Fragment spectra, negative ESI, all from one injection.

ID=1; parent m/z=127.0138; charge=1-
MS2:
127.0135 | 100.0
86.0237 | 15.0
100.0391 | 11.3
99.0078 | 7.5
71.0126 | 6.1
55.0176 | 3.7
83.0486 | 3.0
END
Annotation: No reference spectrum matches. Formula: undetermined. RT = 3.9 min CE 40.

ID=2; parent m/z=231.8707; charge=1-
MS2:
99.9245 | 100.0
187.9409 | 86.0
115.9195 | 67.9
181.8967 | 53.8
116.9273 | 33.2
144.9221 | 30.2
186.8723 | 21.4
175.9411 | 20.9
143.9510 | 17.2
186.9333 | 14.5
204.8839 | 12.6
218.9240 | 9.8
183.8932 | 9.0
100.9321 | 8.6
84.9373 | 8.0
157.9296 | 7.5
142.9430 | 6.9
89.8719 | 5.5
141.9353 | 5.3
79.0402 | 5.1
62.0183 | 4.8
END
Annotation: Likely inorganic or metal-containing ion. Confidence 0.80. The spectrum may be mixed. RT = 3.9 min CE 40.

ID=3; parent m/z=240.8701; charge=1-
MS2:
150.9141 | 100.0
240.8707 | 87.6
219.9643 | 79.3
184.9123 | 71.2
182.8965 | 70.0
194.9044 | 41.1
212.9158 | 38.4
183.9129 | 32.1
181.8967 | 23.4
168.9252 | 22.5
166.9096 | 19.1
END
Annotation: Likely inorganic or metal-containing ion. Confidence 0.80. The spectrum may be mixed. RT = 3.9 min CE 40.

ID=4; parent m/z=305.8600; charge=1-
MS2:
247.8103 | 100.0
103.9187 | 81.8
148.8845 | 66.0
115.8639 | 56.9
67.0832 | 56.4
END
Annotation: Likely inorganic or metal-containing ion. Confidence 0.65. RT = 4.1 min CE 40.

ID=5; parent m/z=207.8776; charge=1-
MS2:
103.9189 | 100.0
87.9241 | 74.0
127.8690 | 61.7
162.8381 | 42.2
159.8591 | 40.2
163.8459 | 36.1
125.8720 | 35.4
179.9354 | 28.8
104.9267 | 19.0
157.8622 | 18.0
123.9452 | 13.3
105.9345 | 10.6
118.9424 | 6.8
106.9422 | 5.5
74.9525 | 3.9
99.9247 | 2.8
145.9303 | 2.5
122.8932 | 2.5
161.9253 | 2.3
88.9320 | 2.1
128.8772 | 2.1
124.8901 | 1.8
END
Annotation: Likely inorganic or metal-containing ion. Confidence 0.80. The spectrum may be mixed. RT = 4.1 min CE 40.

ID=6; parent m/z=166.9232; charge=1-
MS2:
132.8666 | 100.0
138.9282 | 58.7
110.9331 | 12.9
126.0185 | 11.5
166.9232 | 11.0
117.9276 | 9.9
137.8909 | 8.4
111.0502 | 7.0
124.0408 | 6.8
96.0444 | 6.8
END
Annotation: Likely inorganic or metal-containing ion. Confidence 0.80. The spectrum may be mixed. RT = 4.1 min CE 40.

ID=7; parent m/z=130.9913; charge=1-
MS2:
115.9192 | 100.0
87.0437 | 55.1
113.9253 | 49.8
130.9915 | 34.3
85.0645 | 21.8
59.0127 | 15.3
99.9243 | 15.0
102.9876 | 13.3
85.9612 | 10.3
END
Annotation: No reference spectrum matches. Formula: undetermined. The spectrum may be mixed. RT = 4.1 min CE 40.

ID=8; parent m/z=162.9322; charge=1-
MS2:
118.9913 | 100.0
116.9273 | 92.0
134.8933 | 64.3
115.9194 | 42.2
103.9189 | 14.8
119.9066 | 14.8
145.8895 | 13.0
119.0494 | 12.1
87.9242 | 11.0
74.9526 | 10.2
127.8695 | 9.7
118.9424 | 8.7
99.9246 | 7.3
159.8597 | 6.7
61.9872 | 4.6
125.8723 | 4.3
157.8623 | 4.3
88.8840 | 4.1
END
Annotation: Likely inorganic or metal-containing ion. Confidence 0.80. The spectrum may be mixed. RT = 4.2 min CE 40.

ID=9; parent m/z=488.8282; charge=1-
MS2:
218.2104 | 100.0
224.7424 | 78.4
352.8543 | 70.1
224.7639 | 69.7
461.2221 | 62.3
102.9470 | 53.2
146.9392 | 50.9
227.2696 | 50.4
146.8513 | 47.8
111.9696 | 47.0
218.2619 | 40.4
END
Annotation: Likely inorganic or metal-containing ion. Confidence 0.65. RT = 4.3 min CE 40.

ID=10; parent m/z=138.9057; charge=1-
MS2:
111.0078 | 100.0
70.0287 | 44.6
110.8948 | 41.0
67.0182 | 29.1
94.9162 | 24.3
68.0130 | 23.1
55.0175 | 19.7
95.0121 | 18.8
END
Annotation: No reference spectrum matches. Formula: undetermined. The spectrum may be mixed. RT = 4.3 min CE 40.

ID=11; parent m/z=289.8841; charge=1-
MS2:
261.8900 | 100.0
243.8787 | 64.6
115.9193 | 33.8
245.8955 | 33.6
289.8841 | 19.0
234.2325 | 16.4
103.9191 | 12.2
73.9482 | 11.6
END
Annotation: Likely inorganic or metal-containing ion. Confidence 0.80. RT = 4.5 min CE 40.

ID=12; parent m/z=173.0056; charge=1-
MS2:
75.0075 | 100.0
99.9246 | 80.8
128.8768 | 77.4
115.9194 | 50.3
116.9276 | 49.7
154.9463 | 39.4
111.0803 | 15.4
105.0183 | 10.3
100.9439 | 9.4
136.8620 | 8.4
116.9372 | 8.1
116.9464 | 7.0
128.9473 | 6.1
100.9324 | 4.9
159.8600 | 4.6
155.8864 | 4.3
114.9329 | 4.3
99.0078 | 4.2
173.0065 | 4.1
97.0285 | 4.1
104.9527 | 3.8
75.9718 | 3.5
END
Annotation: Likely inorganic or metal-containing ion. Confidence 0.80. The spectrum may be mixed. RT = 4.5 min CE 40.

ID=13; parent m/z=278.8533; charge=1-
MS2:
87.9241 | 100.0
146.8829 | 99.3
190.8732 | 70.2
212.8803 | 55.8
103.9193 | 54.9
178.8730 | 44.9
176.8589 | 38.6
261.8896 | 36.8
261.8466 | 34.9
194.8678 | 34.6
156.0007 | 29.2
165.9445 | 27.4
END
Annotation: Likely inorganic or metal-containing ion. Confidence 0.80. RT = 4.5 min CE 40.

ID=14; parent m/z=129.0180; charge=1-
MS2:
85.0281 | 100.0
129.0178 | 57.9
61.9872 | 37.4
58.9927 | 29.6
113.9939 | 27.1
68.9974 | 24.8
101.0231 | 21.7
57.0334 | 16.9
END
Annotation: Ion formula probably C5H5O4-. Confidence 0.80. The spectrum may be mixed. RT = 4.9 min CE 40.
Peaks:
- 57.0334: C3H5O- (loss of C2O3)
- 68.9974: C3HO2- (loss of C2H4O2)
- 85.0281: C4H5O2- (loss of CO2)
- 101.0231: C4H5O3- (loss of CO)
- 129.0178: C5H5O4- (precursor)

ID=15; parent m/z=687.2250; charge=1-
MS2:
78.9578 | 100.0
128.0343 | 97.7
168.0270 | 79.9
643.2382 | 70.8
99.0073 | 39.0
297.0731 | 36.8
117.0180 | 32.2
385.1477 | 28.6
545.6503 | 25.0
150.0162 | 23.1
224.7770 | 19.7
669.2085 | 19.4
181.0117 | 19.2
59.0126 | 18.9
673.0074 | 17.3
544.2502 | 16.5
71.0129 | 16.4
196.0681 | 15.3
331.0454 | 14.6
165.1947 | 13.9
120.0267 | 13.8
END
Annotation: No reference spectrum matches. Formula: undetermined. RT = 5.0 min CE 40.

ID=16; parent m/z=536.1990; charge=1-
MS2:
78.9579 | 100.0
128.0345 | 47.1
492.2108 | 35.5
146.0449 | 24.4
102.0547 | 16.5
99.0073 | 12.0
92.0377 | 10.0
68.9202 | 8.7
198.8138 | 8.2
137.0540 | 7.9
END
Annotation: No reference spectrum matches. Formula: undetermined. Losses from the precursor: CO2 to 492.2108. The spectrum may be mixed. RT = 5.0 min CE 40.

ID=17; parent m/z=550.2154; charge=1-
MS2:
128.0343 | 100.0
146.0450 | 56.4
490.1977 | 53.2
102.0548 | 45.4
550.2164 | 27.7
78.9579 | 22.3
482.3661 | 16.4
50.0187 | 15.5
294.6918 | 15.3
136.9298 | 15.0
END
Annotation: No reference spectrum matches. Formula: undetermined. RT = 5.0 min CE 40.

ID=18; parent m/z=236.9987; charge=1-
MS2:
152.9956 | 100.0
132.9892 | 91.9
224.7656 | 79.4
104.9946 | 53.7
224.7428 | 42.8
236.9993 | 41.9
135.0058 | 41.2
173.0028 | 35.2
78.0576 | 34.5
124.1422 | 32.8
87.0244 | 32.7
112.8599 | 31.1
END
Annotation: Ion formula probably C6H3F6O3-. Confidence 0.65. The spectrum may be mixed. RT = 5.0 min CE 40.
Peaks:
- 104.9946: C4F3-
- 132.9892: C5F3O-
- 152.9956: C5HF4O- (loss of CH2F2O2)
- 173.0028: C5H2F5O- (loss of CHFO2)
- 236.9993: C6H3F6O3- (precursor)

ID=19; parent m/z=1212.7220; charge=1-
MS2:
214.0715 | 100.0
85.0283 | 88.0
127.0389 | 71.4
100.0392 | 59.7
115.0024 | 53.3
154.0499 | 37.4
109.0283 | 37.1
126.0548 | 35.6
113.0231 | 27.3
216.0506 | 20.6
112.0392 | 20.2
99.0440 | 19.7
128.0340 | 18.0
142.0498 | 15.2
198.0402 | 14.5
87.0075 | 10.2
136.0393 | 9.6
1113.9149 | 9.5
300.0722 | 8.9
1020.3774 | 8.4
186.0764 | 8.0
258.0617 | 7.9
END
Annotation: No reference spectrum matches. Formula: undetermined. The spectrum may be mixed. RT = 5.0 min CE 40.

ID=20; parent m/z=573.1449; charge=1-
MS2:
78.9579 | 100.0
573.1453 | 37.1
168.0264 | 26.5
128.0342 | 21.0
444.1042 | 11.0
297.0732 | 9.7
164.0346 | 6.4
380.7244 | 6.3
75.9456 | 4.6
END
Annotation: Ion formula probably C23H26N4NaO12-. This ion alone may not settle the call. Much of the strong signal is not assigned to this ion. The spectrum may be mixed. RT = 5.1 min CE 40.

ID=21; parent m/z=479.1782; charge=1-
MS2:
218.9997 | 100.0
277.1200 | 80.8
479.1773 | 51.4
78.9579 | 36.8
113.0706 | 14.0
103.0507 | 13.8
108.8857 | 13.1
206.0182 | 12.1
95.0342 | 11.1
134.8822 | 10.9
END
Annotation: Likely formula C21H28N4O9 ([M-H]-, ion C21H27N4O9-). A better scan would help confirm this. Confidence 0.92. RT = 5.1 min CE 40.
Candidates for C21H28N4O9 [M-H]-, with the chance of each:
- NC(CO)C(=O)NC(CC(=O)O)C(=O)N1CCCC1C(=O)NC(Cc1ccc(O)cc1)C(=O)O (in silico) 0.16
- other 0.84
Peaks:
- 95.0342: C2H7O4-
- 103.0507: C3H7N2O2-
- 113.0706: C5H9N2O-
- 206.0182: C5H6N2O7-•
- 218.9997: C4H3N4O7-
- 479.1773: C21H27N4O9- (precursor)

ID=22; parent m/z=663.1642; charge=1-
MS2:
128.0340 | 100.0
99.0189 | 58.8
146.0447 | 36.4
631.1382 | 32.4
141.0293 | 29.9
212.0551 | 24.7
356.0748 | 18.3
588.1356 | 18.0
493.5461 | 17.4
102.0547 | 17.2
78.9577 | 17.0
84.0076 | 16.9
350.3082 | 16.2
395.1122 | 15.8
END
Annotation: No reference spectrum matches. Formula candidates: C22H36N2O19P- (89% of fragment height). Losses from the precursor: CH4O to 631.1382. RT = 5.1 min CE 40.

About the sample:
Organism: Edwardsiella tarda
MS platform: Agilent 6470A
Preparation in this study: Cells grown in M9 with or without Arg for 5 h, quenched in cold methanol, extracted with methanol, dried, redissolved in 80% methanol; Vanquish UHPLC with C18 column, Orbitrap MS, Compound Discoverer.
Time: 5 h
Treatment: control (no arginine)
Medium: M9 minimal medium
Strain: ATCC 15947
Material: Bacterial cells
Study: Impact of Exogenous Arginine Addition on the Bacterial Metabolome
